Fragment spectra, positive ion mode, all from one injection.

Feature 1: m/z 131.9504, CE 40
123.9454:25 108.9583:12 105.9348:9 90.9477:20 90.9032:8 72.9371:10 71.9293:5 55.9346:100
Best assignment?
Likely inorganic or metal-containing ion. Estimated probability 0.80. tR 14.2 min.

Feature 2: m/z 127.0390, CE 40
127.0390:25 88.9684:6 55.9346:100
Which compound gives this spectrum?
Tentative composition C6H7O3+. Some main peaks are unassigned, so the spectrum may be mixed. The spectrum may be mixed. tR 14.2 min.

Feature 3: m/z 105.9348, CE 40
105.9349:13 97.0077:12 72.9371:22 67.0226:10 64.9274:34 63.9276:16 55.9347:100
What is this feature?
Likely inorganic or metal-containing ion. Estimated probability 0.80. tR 14.2 min.

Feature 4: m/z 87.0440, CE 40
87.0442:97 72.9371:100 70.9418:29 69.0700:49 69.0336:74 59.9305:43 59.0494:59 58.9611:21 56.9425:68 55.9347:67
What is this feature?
C4H7O2+; most likely C4H6O2 as [M+H]+. No structure assigned. Some main peaks are unassigned, so the spectrum may be mixed. tR 14.2 min.

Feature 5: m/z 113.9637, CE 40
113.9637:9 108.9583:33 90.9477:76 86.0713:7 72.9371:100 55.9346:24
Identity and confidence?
Likely inorganic or metal-containing ion. Estimated probability 0.80. tR 14.2 min.

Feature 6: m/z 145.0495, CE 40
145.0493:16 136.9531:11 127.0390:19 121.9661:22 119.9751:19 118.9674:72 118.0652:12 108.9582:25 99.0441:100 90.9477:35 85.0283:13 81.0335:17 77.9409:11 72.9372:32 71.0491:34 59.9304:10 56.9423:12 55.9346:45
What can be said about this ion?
Tentative composition C6H9O4+. Another ion of the same compound would help confirm this. Some main peaks are unassigned, so the spectrum may be mixed. tR 14.2 min.

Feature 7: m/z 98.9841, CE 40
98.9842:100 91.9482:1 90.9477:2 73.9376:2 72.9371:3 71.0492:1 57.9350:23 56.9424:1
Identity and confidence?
Likely inorganic or metal-containing ion. Estimated probability 0.80. tR 14.2 min.

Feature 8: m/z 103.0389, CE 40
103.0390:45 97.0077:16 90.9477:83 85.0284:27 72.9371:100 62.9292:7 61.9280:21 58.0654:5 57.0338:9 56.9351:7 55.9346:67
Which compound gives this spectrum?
C4H7O3+; most likely C4H6O3 as [M+H]+. No structure assigned. Some main peaks are unassigned, so the spectrum may be mixed. tR 14.3 min.

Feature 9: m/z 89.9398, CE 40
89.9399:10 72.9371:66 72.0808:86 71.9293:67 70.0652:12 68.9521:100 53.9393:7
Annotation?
Likely inorganic or metal-containing ion. Estimated probability 0.80. tR 14.3 min.

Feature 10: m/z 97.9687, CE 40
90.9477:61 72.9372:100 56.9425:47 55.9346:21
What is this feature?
Likely inorganic or metal-containing ion. Estimated probability 0.80. tR 14.3 min.

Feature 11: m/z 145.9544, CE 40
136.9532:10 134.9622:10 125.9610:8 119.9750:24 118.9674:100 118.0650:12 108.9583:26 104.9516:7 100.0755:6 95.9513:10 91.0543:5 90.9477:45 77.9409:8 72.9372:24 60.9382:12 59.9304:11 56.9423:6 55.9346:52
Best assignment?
Likely inorganic or metal-containing ion. Estimated probability 0.80. tR 14.3 min.

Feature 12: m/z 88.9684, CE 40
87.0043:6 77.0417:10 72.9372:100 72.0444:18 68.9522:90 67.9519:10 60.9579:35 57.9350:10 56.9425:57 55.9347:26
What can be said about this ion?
Likely inorganic or metal-containing ion. Estimated probability 0.80. tR 14.3 min.

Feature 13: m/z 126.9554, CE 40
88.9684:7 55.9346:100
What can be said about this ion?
Likely inorganic or metal-containing ion. Estimated probability 0.80. The spectrum may be mixed. tR 14.3 min.

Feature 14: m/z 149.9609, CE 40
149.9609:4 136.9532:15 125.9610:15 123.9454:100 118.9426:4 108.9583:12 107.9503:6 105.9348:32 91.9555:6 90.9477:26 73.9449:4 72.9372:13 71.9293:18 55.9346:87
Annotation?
Likely inorganic or metal-containing ion. Estimated probability 0.80. tR 14.3 min.

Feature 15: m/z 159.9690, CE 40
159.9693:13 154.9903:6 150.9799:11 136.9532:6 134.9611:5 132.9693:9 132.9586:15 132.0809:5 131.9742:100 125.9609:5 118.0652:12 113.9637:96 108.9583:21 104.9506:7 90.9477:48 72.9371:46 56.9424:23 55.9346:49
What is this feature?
Likely inorganic or metal-containing ion. Estimated probability 0.80. tR 14.3 min.

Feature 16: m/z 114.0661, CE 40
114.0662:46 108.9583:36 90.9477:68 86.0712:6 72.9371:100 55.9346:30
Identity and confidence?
Tentative composition C4H8N3O+. The call may need more than this one scan. Some main peaks are unassigned, so the spectrum may be mixed. The spectrum may be mixed. tR 14.3 min.

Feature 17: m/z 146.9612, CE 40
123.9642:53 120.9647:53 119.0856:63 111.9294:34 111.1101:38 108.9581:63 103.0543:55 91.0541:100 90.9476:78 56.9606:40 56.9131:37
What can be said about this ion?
Likely inorganic or metal-containing ion. Estimated probability 0.65. tR 14.3 min.

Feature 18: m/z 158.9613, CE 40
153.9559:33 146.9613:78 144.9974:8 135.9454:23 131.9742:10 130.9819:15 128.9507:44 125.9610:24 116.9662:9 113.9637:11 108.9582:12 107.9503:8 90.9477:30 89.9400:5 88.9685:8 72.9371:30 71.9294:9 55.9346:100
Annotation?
Likely inorganic or metal-containing ion. Estimated probability 0.80. tR 14.3 min.

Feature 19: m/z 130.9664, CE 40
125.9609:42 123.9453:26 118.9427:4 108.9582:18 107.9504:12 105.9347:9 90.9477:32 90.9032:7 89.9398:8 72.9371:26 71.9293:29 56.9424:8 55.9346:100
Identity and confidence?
Likely inorganic or metal-containing ion. Estimated probability 0.80. tR 14.3 min.

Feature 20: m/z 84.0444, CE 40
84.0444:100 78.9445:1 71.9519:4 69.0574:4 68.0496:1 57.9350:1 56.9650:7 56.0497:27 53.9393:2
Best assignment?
C4H6NO+; most likely C4H5NO as [M+H]+. No structure assigned. Estimated probability 0.86. tR 14.3 min.
Assigned peaks: 84.0444 precursor; 56.0497 C3H6N+

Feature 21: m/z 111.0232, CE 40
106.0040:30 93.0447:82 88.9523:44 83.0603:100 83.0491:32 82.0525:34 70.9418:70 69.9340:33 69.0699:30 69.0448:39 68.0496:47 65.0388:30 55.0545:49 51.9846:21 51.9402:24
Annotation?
Unassigned. tR 14.3 min.

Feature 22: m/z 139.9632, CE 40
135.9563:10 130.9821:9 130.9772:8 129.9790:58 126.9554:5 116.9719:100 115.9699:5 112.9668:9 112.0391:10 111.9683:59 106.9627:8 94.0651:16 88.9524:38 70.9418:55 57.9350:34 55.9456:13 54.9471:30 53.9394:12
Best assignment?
Likely inorganic or metal-containing ion. Estimated probability 0.80. tR 14.3 min.

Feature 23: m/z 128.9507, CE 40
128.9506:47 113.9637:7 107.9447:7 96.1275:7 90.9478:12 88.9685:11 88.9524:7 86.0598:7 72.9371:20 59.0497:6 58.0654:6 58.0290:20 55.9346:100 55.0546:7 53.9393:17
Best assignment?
Likely inorganic or metal-containing ion. Estimated probability 0.80. tR 14.3 min.

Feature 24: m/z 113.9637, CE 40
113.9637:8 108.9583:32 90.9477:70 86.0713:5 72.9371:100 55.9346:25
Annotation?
Likely inorganic or metal-containing ion. Estimated probability 0.80. tR 14.3 min.

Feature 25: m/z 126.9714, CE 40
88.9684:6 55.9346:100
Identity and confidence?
Likely inorganic or metal-containing ion. Estimated probability 0.80. The spectrum may be mixed. tR 14.3 min.

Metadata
Organism or sample type: Homo sapiens
Acquired on: Thermo Q Exactive HF-X Orbitrap
Sample: treatment: beta-glucan; material: monocytes (cultured cells); method: reversed phase C18, positive mode; sample source: Cultured cells; chromatography: Reversed phase; ACQUITY UPLC BEH C18 (100 x 2.1mm,1.7um)
Dataset: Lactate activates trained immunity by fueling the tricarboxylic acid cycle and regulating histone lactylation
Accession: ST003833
